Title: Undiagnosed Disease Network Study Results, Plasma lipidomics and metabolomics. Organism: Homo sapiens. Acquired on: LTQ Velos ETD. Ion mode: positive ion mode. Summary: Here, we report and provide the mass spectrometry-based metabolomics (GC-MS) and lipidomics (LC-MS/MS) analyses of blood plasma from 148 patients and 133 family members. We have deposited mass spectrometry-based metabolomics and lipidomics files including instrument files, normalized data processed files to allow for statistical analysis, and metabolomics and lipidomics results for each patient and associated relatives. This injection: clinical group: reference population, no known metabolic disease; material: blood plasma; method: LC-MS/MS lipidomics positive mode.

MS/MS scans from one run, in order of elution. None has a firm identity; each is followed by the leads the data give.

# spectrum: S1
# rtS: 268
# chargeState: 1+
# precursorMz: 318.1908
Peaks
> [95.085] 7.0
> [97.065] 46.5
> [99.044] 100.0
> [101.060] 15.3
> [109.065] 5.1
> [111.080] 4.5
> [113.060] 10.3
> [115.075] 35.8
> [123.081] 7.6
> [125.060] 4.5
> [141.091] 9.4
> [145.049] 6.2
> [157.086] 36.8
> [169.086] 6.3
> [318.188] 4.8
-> Likely formula C15H24O6 ([M+NH4]+, ion C15H28NO6+).
Structure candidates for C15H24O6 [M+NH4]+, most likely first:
CC=COC1C(C2COC(C)(C)O2)OC2OC(C)(C)OC21, p=0.11
none of these, p=0.89
Fragment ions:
m/z 95.085 C7H11+
m/z 97.065 C6H9O+
m/z 99.044 C5H7O2+
m/z 101.060 C5H9O2+
m/z 109.065 C7H9O+
m/z 111.080 C7H11O+
m/z 113.060 C6H9O2+
m/z 115.075 C6H11O2+
m/z 123.081 C8H11O+
m/z 125.060 C7H9O2+
m/z 141.091 C8H13O2+
m/z 145.049 C6H9O4+
m/z 157.086 C8H13O3+
m/z 169.086 C9H13O3+
m/z 318.188 C15H28NO6+ (precursor)

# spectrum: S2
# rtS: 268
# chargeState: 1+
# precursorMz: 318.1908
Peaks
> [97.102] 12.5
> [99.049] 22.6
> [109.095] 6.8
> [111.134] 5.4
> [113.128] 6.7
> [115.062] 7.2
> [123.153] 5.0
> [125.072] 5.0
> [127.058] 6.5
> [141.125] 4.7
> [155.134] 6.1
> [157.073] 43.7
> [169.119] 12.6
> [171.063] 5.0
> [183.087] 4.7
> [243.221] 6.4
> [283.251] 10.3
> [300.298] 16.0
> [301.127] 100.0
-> Composition C15H28NO6+; not identified further. This scan alone may not settle the call. Much of the strong signal is not assigned to this ion.

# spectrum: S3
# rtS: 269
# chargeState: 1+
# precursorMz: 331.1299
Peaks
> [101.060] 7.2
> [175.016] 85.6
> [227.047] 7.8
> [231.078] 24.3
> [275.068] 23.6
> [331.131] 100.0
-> Ion formula probably C15H24O6P+.
Structure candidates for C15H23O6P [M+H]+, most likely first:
CCCCOP(=O)(OCC1(CO)COC1)Oc1ccccc1 (in silico), p=0.15
none of these, p=0.85
Fragment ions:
m/z 101.060 C5H9O2+
m/z 175.016 C6H8O4P+
m/z 227.047 C10H12O4P+
m/z 231.078 C10H16O4P+
m/z 275.068 C11H16O6P+ (C4H8 lost)
m/z 331.131 C15H24O6P+ (precursor)

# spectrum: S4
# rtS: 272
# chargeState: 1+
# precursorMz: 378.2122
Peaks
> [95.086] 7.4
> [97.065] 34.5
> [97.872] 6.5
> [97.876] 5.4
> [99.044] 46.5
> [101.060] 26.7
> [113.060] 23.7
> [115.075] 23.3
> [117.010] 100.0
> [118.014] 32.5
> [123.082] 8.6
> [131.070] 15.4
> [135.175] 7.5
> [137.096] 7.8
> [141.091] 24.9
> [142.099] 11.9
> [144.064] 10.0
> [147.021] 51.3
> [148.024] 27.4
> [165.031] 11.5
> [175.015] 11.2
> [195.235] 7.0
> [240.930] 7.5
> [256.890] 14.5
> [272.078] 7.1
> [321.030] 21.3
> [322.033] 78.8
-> Ion formula probably C17H32NO8+. This scan alone may not settle the call.

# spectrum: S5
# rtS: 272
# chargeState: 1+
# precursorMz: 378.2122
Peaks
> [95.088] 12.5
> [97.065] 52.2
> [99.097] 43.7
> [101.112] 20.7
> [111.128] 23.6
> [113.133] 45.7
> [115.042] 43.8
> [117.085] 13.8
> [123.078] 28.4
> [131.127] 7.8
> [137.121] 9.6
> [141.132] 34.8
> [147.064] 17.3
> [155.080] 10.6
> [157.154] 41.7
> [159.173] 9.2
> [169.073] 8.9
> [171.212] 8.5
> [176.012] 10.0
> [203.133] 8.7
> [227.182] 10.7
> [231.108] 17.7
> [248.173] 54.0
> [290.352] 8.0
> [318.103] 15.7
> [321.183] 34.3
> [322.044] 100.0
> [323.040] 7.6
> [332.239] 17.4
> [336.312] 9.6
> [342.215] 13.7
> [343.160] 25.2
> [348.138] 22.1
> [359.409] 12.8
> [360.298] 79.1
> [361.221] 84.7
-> Ion formula probably C17H32NO8+. This scan alone may not settle the call.

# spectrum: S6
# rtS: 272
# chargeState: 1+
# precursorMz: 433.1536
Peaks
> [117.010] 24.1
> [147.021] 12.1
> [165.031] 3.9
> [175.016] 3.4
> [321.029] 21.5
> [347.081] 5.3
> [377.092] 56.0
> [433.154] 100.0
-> Ion formula probably C19H31O7P2+.
Structure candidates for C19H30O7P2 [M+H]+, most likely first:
CC(C)(C)c1ccc(OP2(=O)OCC3(COP(=O)(O)C3)CO2)c(C(C)(C)C)c1 (in silico), p=0.16
none of these, p=0.84
Fragment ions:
m/z 147.021 C5H8O3P+
m/z 165.031 C5H10O4P+
m/z 175.016 C6H8O4P+
m/z 321.029 C11H15O7P2+
m/z 347.081 C14H21O6P2+ (C5H10O lost)
m/z 377.092 C15H23O7P2+ (C4H8 lost)
m/z 433.154 C19H31O7P2+ (precursor)

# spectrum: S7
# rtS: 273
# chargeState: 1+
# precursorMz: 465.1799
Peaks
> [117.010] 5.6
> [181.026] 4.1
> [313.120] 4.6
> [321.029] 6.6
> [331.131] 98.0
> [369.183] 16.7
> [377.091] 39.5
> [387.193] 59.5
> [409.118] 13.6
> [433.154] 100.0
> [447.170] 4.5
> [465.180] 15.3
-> Precursor loses CH4O to 433.154, C4H8 to 409.118. Tentative formulas, best first: C20H35O8P2+ 0.57. If right, neutral C20H34O8P2, [M+H]+. Assuming C20H35O8P2+: main product ions: 447.170 C20H33O7P2+, 433.154 C19H31O7P2+, 409.118 C16H27O8P2+, 377.091 C15H23O7P2+, 369.183 C19H30O5P+, 321.029 C11H15O7P2+, 313.120 C15H22O5P+, 181.026 C5H10O5P+. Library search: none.

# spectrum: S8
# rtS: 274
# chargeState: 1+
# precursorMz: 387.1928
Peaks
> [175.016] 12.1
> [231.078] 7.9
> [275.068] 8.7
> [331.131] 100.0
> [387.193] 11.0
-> Ion formula probably C22H23N6O+. May be an in-source fragment.
Fragment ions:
m/z 331.131 C18H15N6O+ (C4H8 lost)
m/z 387.193 C22H23N6O+ (precursor)

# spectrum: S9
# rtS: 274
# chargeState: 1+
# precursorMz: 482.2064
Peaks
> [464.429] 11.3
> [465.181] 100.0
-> Precursor loses NH3 to 465.181. Tentative formulas, best first: C29H28N3O4+ 0.86. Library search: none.

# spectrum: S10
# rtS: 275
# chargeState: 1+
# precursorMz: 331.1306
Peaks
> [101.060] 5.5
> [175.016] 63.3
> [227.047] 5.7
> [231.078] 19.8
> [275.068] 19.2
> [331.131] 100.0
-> Ion formula probably C15H24O6P+.
Structure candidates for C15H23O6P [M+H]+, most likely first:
CCCCOP(=O)(OCC1(CO)COC1)Oc1ccccc1 (in silico), p=0.15
none of these, p=0.85
Fragment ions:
m/z 101.060 C5H9O2+
m/z 175.016 C6H8O4P+
m/z 227.047 C10H12O4P+
m/z 231.078 C10H16O4P+
m/z 275.068 C11H16O6P+ (C4H8 lost)
m/z 331.131 C15H24O6P+ (precursor)

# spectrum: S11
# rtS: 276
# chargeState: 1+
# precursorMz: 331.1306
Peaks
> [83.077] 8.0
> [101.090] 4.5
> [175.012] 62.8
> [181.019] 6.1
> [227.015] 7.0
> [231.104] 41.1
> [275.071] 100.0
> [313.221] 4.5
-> Ion formula probably C18H15N6O+. May be an in-source fragment. Much of the strong signal is not assigned to this ion.

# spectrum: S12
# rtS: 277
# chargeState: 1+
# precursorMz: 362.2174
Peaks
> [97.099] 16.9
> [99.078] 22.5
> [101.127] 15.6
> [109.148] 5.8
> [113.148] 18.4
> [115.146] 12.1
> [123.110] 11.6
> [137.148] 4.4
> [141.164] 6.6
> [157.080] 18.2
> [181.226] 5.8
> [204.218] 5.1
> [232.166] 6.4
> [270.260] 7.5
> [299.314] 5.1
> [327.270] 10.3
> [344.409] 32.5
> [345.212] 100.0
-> Composition C17H32NO7+; not identified further. This scan alone may not settle the call.

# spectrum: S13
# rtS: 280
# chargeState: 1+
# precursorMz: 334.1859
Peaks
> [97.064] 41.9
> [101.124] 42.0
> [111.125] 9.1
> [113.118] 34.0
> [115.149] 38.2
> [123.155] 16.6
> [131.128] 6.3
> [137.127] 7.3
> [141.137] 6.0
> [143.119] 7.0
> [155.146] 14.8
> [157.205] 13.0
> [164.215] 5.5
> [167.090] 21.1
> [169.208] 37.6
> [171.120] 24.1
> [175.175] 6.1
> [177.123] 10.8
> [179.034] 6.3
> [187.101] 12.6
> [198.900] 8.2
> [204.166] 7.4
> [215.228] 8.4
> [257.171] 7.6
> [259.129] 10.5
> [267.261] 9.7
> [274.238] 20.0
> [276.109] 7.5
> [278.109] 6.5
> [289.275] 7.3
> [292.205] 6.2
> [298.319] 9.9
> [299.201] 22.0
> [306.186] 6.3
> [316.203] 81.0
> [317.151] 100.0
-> Composition C15H28NO7+; not identified further. This scan alone may not settle the call. Much of the strong signal is not assigned to this ion.

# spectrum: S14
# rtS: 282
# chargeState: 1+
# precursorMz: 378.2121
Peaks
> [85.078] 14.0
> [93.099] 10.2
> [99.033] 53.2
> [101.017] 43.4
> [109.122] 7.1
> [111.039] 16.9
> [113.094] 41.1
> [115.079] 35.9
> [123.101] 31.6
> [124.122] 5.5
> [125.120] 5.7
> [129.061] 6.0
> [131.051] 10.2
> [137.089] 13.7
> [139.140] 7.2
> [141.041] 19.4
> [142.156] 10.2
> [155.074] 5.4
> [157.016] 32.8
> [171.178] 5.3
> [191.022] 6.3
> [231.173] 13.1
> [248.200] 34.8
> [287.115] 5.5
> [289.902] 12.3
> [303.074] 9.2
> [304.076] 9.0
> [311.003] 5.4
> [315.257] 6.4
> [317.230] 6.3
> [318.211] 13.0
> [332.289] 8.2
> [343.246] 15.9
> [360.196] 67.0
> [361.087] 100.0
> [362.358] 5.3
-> Ion formula probably C17H32NO8+. This scan alone may not settle the call.

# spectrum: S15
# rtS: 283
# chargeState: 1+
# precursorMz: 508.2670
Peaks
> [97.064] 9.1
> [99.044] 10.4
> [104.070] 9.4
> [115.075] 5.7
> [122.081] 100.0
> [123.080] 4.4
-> Low-mass fragments fit 122.081 C4H12NO3+, 115.075 C6H11O2+, 104.070 C4H10NO2+, 99.044 C5H7O2+. Tentative formulas, best first: C30H38NO6+ 0.09. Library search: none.

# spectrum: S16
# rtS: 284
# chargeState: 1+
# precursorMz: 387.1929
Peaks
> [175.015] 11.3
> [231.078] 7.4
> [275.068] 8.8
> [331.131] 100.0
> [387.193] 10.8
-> Precursor loses C4H8 to 331.131. Tentative formulas, best first: C19H32O6P+ 0.48. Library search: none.
